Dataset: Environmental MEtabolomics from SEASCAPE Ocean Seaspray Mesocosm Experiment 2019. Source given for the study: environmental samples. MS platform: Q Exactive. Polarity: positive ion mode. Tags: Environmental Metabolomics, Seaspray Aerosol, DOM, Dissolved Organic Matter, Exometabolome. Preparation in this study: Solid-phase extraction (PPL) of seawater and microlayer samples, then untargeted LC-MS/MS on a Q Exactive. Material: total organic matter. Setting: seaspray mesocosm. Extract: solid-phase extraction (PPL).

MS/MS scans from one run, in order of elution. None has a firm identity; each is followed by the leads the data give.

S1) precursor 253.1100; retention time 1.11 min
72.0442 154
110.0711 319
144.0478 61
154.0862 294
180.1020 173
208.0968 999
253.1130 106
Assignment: Low-mass fragments fit 110.0711 C5H8N3+, 72.0442 C3H6NO+.

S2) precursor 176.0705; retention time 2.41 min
130.0287 285
133.0284 50 C8H5O2+ (C2H5N lost)
148.0393 604 C8H6NO2+ (C2H4 lost)
176.0716 999 precursor
Assignment: [M+H]+ of C10H9NO2; best candidate, uncertain: 2-ethylisoindole-1,3-dione, CCN1C(=O)c2ccccc2C1=O. Estimated probability 0.57.
Ranked candidates for C10H9NO2 [M+H]+: 2-ethylisoindole-1,3-dione, CCN1C(=O)c2ccccc2C1=O 0.57 | not listed 0.43

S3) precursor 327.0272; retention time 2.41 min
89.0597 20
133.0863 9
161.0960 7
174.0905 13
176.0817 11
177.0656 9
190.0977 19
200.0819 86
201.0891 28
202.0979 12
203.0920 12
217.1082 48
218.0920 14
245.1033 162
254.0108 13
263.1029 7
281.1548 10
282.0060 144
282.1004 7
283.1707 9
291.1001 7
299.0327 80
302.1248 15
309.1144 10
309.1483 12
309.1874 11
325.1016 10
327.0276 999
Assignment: Losses from the precursor: CO to 299.0327, CH3NO to 282.0060. Low-mass fragments fit 89.0597 C4H9O2+.
